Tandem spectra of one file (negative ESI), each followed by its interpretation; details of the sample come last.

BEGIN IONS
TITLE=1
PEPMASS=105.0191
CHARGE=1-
57.992 17
59.014 34 C2H3O2-
75.008 100 C2H3O3-
105.019 87 C3H5O4- (precursor)
END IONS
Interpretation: Ion formula probably C3H5O4-. Confidence 0.76. RT 2.5 min. CE 35.

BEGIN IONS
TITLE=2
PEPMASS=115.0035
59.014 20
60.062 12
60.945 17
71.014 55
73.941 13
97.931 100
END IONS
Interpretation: Likely Fumaric acid, O=C(O)C=CC(=O)O (C4H4O4, [M-H]-). RT 2.5 min. CE 35.

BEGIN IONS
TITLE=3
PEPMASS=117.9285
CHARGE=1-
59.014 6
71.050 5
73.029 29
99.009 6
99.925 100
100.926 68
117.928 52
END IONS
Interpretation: Reads as inorganic or metal-containing ion. Confidence 0.80. RT 2.6 min. CE 35.

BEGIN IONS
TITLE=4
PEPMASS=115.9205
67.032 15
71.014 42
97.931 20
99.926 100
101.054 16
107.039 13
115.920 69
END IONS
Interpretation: Reads as inorganic or metal-containing ion. Confidence 0.80. RT 2.6 min. CE 35.

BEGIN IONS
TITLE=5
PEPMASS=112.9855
59.024 3
68.879 3
68.995 100 CF3-
69.034 10
84.991 10 CF3O-
99.934 3
105.907 4
END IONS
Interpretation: Likely Trifluoroacetic acid, O=C(O)C(F)(F)F (C2HF3O2, [M-H]-). Likely class: Carboxylic acids and derivatives. Confidence 0.81. RT 2.6 min. CE 35.
Ranked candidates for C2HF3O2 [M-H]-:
  Trifluoroacetic acid, O=C(O)C(F)(F)F 0.81
  none of these 0.19

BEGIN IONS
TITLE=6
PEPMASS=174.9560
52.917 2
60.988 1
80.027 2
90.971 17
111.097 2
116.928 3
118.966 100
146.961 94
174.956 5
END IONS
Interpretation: Likely calcium adduct ion: CaC3H3O6-. Confidence 0.89. RT 2.6 min. CE 35.

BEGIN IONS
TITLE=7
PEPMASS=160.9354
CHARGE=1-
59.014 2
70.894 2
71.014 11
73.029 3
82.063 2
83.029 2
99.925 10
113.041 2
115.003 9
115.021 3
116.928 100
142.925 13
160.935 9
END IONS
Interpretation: Likely iron adduct ion: FeCH3N3OS-. Confidence 0.95. RT 2.6 min. CE 35.

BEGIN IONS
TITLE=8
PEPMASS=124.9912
60.918 2
61.917 2
70.067 2
79.957 20
96.960 100 HO4S-
124.991 20 C2H5O4S- (precursor)
END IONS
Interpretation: C2H5O4S-; most likely C2H6O4S as [M-H]-. No structure assigned. Confidence 0.89. RT 2.6 min. CE 35.
Ranked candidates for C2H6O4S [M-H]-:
  Isethionic acid, O=S(=O)(O)CCO 0.22
  Ethyl sulfate, CCOS(=O)(=O)O 0.09
  none of these 0.69

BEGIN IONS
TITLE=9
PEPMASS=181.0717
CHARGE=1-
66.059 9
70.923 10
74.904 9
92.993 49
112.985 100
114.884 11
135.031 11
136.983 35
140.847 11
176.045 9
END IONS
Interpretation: Ion formula probably C6H13O6-. Some main peaks are unassigned, so the spectrum may be mixed. RT 2.6 min. CE 35.

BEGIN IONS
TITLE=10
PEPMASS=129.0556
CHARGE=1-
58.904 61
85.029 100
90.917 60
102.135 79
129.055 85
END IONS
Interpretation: Ion formula probably C6H9O3-. Some main peaks are unassigned, so the spectrum may be mixed. RT 2.6 min. CE 35.

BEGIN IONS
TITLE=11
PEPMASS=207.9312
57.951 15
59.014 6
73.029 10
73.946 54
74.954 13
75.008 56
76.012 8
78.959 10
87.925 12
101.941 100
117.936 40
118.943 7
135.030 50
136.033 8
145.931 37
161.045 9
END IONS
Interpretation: Likely iron adduct ion: FeC3H4O7-. Confidence 0.71. RT 2.6 min. CE 35.

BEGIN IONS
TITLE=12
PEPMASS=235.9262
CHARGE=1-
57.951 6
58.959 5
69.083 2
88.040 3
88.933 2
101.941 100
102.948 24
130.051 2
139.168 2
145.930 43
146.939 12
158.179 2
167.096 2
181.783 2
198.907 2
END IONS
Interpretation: Reads as inorganic or metal-containing ion. Confidence 0.80. RT 2.6 min. CE 35.

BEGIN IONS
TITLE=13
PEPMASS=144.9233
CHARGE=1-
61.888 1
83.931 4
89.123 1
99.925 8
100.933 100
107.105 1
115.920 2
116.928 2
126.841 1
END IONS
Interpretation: Reads as inorganic or metal-containing ion. Confidence 0.80. RT 2.6 min. CE 35.

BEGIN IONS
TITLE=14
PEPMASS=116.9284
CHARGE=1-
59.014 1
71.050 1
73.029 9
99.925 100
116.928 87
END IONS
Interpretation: Reads as inorganic or metal-containing ion. Confidence 0.65. RT 2.6 min. CE 35.

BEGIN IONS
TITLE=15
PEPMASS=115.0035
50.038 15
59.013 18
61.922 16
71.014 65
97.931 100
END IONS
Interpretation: Likely Fumaric acid, O=C(O)C=CC(=O)O (C4H4O4, [M-H]-). RT 2.6 min. CE 35.

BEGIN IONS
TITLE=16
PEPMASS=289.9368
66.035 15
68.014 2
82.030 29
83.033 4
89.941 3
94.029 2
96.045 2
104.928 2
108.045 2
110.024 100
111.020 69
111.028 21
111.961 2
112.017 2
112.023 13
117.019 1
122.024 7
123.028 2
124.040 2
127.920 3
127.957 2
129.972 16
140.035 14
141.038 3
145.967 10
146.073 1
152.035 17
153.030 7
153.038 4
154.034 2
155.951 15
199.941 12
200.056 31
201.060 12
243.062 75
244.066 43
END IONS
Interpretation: Reads as inorganic or metal-containing ion. This scan alone may not settle the call. Confidence 0.78. The spectrum may be mixed. RT 2.6 min. CE 35.

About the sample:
Source: Homo sapiens
MS platform: Thermo Fusion Tribrid Orbitrap
Clinical group: ulcerative colitis
Treatment: before FMT-AID
Material: colon biopsy
Sample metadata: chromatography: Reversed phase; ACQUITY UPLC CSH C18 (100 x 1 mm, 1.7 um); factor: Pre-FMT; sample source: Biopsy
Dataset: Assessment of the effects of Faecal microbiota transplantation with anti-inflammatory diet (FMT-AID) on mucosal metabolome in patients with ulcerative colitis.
